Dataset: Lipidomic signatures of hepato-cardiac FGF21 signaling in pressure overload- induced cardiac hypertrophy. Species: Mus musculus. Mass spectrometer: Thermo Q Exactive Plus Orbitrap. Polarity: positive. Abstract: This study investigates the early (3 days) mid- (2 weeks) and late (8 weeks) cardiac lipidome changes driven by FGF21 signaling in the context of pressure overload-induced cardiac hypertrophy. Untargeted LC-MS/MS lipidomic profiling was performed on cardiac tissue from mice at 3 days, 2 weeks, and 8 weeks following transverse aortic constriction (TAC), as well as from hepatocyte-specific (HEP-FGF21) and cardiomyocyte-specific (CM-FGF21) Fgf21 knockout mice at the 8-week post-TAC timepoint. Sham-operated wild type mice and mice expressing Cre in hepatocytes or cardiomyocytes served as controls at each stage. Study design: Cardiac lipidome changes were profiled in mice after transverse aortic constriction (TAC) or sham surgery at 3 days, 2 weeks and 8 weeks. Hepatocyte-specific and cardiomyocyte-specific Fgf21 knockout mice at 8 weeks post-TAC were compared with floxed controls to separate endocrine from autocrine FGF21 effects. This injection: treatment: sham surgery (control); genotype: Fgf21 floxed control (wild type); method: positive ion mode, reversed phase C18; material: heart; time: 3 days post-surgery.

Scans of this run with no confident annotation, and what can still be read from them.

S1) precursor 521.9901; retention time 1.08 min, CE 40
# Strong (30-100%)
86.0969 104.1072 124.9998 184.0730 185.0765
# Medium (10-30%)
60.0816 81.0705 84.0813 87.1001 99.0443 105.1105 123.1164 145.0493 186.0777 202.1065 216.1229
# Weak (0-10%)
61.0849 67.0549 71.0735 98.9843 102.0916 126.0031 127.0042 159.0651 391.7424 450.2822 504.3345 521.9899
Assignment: Small ions: 123.1164 C9H15+, 104.1072 C5H14NO+, 86.0969 C5H12N+, 84.0813 C5H10N+, 81.0705 C6H9+, 67.0549 C5H7+, 60.0816 C3H10N+. Possible markers: 104.1072 (choline), 84.0813 (lysine or pipecolate immonium). The spectrum may be mixed.

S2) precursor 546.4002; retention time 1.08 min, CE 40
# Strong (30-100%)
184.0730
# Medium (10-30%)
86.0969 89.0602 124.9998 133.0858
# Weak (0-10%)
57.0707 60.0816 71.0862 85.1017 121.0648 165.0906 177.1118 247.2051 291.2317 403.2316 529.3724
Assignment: Small ions: 89.0602 C4H9O2+, 86.0969 C5H12N+, 71.0862 C5H11+, 57.0707 C4H9+. Possible markers: 89.0602 (polyethylene glycol unit).

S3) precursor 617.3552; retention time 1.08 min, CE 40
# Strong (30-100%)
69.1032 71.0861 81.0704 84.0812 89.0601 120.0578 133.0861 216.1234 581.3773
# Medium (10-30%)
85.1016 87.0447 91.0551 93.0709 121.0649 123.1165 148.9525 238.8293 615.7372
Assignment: Small ions: 123.1165 C9H15+, 93.0709 C7H9+, 91.0551 C7H7+, 89.0601 C4H9O2+, 87.0447 C4H7O2+, 85.1016 C6H13+, 84.0812 C5H10N+, 81.0704 C6H9+, 71.0861 C5H11+. Possible markers: 91.0551 (benzyl or tropylium), 89.0601 (polyethylene glycol unit), 84.0812 (lysine or pipecolate immonium).
